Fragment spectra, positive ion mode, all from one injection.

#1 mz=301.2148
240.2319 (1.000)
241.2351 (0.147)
Ion formula C20H29O2+; adduct and structure open. A better scan would help confirm this. Some main peaks are unassigned, so the spectrum may be mixed. Eluted at 686 s. CE 15.

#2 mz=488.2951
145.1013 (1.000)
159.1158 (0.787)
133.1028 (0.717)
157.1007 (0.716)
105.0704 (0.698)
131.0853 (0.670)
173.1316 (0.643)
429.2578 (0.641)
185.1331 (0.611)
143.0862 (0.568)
Tentative composition C26H43NNaO6+. A better scan would help confirm this. Eluted at 671 s. CE 15.
Peak assignments: m/z 105.0704 C8H9+ | m/z 131.0853 C10H11+ | m/z 143.0862 C11H11+ | m/z 145.1013 C11H13+ | m/z 157.1007 C12H13+ | m/z 185.1331 C14H17+

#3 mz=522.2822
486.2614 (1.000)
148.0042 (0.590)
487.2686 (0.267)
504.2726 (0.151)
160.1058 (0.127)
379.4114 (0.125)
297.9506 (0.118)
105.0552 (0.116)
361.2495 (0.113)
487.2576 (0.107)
Ion formula C26H45NNaO6S+; adduct and structure open. Eluted at 685 s. CE 15.

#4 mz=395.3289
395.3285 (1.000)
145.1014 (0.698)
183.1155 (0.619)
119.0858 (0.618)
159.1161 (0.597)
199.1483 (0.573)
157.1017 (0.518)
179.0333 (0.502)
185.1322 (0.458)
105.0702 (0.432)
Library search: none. Formula: undetermined. Fragments with one fitting formula: 157.1017 C12H13+, 145.1014 C11H13+, 119.0858 C9H11+, 105.0702 C8H9+. Eluted at 717 s. CE 15.

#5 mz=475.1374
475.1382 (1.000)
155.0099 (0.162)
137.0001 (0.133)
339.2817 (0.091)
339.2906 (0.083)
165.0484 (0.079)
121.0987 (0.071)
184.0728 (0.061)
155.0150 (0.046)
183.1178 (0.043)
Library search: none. Formula: undetermined. Eluted at 708 s. CE 15.

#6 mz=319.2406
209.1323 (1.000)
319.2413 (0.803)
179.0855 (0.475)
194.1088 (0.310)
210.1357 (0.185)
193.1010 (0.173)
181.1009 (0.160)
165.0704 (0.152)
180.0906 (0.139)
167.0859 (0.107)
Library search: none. Tentative formulas, best first: C24H31+ (score 0.84, explains 64%). Assuming C24H31+: fragment formulas: 209.1323 C16H17+, 193.1010 C15H13+, 181.1009 C14H13+, 179.0855 C14H11+, 167.0859 C13H11+, 165.0704 C13H9+. Eluted at 655 s. CE 15.

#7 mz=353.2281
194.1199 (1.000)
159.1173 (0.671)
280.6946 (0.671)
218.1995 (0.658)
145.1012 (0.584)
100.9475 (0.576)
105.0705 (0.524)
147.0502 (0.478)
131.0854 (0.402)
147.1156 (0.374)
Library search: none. Formula: undetermined. Fragments with one fitting formula: 159.1173 C12H15+, 145.1012 C11H13+, 131.0854 C10H11+, 105.0705 C8H9+. Eluted at 664 s. CE 15.

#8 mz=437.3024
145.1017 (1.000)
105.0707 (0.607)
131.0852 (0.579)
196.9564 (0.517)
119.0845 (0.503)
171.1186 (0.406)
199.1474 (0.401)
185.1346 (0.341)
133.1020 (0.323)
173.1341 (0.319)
Tentative composition C29H41O3+. Eluted at 691 s. CE 15.

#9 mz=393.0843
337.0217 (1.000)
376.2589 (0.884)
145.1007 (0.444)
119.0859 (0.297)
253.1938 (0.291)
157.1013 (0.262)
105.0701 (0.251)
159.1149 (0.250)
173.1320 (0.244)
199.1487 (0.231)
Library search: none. Formula: undetermined. Fragments with one fitting formula: 157.1013 C12H13+, 119.0859 C9H11+, 105.0701 C8H9+. Eluted at 713 s. CE 15.

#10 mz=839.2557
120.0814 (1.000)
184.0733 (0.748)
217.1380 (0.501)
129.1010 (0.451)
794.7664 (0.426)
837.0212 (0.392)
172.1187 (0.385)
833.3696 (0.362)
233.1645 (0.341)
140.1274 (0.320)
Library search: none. Formula: undetermined. Fragments with one fitting formula: 172.1187 C6H14N5O+, 120.0814 C8H10N+. The spectrum may be mixed. Eluted at 715 s. CE 15.

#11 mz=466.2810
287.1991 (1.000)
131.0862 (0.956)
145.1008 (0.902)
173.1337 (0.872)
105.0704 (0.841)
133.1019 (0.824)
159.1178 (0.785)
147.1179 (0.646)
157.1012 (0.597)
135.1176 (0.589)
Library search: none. Formula: undetermined. Fragments with one fitting formula: 173.1337 C13H17+, 159.1178 C12H15+, 157.1012 C12H13+, 147.1179 C11H15+, 135.1176 C10H15+, 133.1019 C10H13+, 131.0862 C10H11+, 105.0704 C8H9+. Eluted at 688 s. CE 15.

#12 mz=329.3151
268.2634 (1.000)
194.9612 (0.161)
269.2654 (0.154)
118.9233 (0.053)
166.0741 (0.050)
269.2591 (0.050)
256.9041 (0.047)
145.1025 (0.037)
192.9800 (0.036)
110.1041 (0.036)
Tentative composition C19H41N2O2+. Eluted at 716 s. CE 15.
Peak assignments: m/z 268.2634 C17H34NO+ | m/z 269.2591 C16H33N2O+
Structure candidates for C19H40N2O2 [M+H]+, most likely first: N,N-dimethyl-3-(tetradecanoylamino)propan-1-amine oxide, CCCCCCCCCCCCCC(=O)NCCC[N+](C)(C)[O-]: 0.18 | none of these: 0.82

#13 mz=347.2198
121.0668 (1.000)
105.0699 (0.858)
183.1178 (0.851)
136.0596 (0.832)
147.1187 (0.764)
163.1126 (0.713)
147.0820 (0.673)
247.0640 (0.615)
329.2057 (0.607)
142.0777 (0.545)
Ion formula C21H31O4+; adduct and structure open. A better scan would help confirm this. Eluted at 665 s. CE 15.

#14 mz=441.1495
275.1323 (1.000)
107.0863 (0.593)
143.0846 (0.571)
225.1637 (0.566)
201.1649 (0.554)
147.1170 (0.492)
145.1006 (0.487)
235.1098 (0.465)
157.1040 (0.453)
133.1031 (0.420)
Tentative composition C22H26NaO8+. A better scan would help confirm this. Eluted at 684 s. CE 15.
Peak assignments: m/z 107.0863 C8H11+ | m/z 145.1006 C11H13+ | m/z 147.1170 C11H15+ | m/z 201.1649 C15H21+ | m/z 225.1637 C17H21+ | m/z 235.1098 C15H16NaO+
Structure candidates for C22H26O8 [M+Na]+, most likely first: Euparotin acetate, C=C1C(=O)OC2C1C(OC(=O)C(C)=CC)CC1(CO1)C1C(OC(C)=O)C=C(C)C21O: 0.11 | none of these: 0.89

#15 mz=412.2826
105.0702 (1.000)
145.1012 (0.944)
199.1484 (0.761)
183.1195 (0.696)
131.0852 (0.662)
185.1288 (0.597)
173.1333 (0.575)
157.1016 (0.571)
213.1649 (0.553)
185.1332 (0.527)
Tentative composition C26H38NO3+. This ion alone may not settle the call. Eluted at 669 s. CE 15.
Peak assignments: m/z 105.0702 C8H9+ | m/z 131.0852 C10H11+ | m/z 145.1012 C11H13+ | m/z 157.1016 C12H13+ | m/z 173.1333 C13H17+ | m/z 185.1332 C14H17+ | m/z 199.1484 C15H19+ | m/z 213.1649 C16H21+

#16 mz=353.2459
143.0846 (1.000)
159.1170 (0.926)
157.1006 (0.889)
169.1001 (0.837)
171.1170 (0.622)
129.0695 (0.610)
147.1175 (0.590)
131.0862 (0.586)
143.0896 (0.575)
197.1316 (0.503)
Tentative composition C24H33O2+. Eluted at 683 s. CE 15.
Peak assignments: m/z 129.0695 C10H9+ | m/z 131.0862 C10H11+ | m/z 147.1175 C11H15+ | m/z 157.1006 C12H13+ | m/z 159.1170 C12H15+ | m/z 171.1170 C13H15+ | m/z 197.1316 C15H17+

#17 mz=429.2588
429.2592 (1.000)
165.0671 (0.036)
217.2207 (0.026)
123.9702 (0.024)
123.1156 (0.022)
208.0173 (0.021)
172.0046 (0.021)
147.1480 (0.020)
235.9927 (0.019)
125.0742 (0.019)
Tentative composition C24H38NaO5+. A better scan would help confirm this. Eluted at 682 s. CE 15.

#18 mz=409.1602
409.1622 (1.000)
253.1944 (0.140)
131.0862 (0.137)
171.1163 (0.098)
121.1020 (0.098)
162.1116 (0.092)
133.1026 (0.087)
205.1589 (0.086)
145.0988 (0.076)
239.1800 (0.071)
Tentative composition C22H26NaO6+. Eluted at 703 s. CE 15.
Peak assignments: m/z 121.1020 C9H13+ | m/z 131.0862 C10H11+ | m/z 133.1026 C10H13+ | m/z 171.1163 C13H15+ | m/z 205.1589 C14H21O+ | m/z 239.1800 C18H23+ | m/z 409.1622 C22H26NaO6+ (precursor)

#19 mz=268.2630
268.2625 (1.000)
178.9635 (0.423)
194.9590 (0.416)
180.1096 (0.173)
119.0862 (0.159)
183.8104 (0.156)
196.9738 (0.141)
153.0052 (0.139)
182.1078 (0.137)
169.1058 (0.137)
Ion formula C17H34NO+; adduct and structure open. A better scan would help confirm this. Some main peaks are unassigned, so the spectrum may be mixed. Eluted at 716 s. CE 15.

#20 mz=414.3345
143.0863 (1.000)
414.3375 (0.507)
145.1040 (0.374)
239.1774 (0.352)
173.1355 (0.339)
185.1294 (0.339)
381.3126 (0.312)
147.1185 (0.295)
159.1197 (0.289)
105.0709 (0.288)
Ion formula C27H44NO2+; adduct and structure open. Eluted at 701 s. CE 15.

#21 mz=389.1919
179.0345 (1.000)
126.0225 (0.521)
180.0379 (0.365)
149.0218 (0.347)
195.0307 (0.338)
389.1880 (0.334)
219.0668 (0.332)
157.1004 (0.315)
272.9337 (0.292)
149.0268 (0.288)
Tentative composition C20H30NaO6+. Eluted at 718 s. CE 15.

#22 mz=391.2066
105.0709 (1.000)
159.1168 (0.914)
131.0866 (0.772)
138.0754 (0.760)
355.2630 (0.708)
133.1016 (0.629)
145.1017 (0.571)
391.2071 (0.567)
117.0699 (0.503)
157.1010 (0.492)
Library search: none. Tentative formulas, best first: C17H31N2O8+ (score 0.18, explains 90%). Fragments with one fitting formula: 159.1168 C12H15+, 145.1017 C11H13+, 133.1016 C10H13+, 131.0866 C10H11+, 117.0699 C9H9+, 105.0709 C8H9+. Eluted at 673 s. CE 15.

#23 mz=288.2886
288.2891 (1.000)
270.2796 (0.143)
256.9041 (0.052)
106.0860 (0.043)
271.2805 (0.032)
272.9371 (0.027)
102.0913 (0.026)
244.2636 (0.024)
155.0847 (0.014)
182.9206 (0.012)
Tentative composition C17H38NO2+. Eluted at 701 s. CE 15.
Peak assignments: m/z 102.0913 C5H12NO+ | m/z 106.0860 C4H12NO2+ | m/z 244.2636 C15H34NO+ | m/z 270.2796 C17H36NO+ | m/z 288.2891 C17H38NO2+ (precursor)
Structure candidates for C17H34O2 [M+NH4]+, most likely first: Methyl hexadecanoate, CCCCCCCCCCCCCCCC(=O)OC: 0.28 | FA 17:0, CCCCCCCCCCCCCCCCC(=O)O: 0.04 | none of these: 0.68

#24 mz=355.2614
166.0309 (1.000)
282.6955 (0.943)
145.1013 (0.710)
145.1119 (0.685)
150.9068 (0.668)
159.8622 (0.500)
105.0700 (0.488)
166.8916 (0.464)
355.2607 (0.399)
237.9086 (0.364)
Tentative composition C24H35O2+. Some main peaks are unassigned, so the spectrum may be mixed. Eluted at 668 s. CE 15.

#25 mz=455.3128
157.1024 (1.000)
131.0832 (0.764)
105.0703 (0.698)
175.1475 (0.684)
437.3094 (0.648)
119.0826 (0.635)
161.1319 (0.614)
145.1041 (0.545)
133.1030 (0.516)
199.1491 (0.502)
Tentative composition C29H43O4+. Some main peaks are unassigned, so the spectrum may be mixed. Eluted at 692 s. CE 15.

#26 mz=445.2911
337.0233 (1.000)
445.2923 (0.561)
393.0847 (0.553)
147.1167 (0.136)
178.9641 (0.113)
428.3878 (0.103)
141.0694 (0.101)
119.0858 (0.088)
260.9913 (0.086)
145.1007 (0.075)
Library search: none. Formula: undetermined. Fragments with one fitting formula: 147.1167 C11H15+, 119.0858 C9H11+. Eluted at 714 s. CE 15.

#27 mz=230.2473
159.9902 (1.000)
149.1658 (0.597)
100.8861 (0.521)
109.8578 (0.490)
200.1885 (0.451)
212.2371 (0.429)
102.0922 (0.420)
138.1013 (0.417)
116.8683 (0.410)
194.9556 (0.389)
Tentative composition C14H32NO+. Some main peaks are unassigned, so the spectrum may be mixed. Eluted at 703 s. CE 15.

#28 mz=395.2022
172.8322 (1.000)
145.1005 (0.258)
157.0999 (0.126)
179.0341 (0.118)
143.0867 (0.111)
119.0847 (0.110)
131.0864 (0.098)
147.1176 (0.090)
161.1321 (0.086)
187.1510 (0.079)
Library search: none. Formula: undetermined. Fragments with one fitting formula: 147.1176 C11H15+, 143.0867 C11H11+, 131.0864 C10H11+. Eluted at 698 s. CE 15.

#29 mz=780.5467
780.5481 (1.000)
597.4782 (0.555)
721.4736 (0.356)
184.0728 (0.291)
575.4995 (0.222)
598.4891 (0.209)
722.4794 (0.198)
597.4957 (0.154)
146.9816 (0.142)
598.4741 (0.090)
Tentative composition C42H80NNaO8P+. Class: Glycerophospholipids. Eluted at 707 s. CE 15.
Peak assignments: m/z 146.9816 C2H5NaO4P+ | m/z 722.4794 C38H70NNaO8P+ | m/z 780.5481 C42H80NNaO8P+ (precursor)

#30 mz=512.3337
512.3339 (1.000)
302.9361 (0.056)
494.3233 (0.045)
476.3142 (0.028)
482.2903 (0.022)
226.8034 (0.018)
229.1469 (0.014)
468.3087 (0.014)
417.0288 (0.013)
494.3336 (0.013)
Tentative composition C24H51NO8P+. The call may need more than this one scan. Eluted at 689 s. CE 15.

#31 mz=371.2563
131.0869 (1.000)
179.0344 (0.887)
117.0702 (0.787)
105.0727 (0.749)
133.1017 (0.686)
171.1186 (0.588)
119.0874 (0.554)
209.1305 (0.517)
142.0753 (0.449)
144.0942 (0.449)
Tentative composition C24H35O3+. Some main peaks are unassigned, so the spectrum may be mixed. Eluted at 683 s. CE 15.

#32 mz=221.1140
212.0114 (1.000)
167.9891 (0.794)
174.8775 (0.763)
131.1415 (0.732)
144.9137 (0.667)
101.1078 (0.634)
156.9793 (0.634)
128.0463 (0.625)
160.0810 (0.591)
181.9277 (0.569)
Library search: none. Formula: undetermined. Fragments with one fitting formula: 101.1078 C5H13N2+. Eluted at 673 s. CE 15.

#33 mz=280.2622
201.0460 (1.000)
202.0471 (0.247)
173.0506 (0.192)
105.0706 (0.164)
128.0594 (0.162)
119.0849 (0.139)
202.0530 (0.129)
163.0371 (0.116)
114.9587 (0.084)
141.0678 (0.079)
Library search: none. Formula: undetermined. Eluted at 708 s. CE 15.

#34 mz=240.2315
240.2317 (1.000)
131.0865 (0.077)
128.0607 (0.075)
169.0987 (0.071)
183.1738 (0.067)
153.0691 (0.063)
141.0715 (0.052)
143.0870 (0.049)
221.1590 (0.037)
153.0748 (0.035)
Ion formula C15H30NO+; adduct and structure open. A better scan would help confirm this. Eluted at 691 s. CE 15.

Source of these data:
Instrument: Waters SYNAPT G2-S
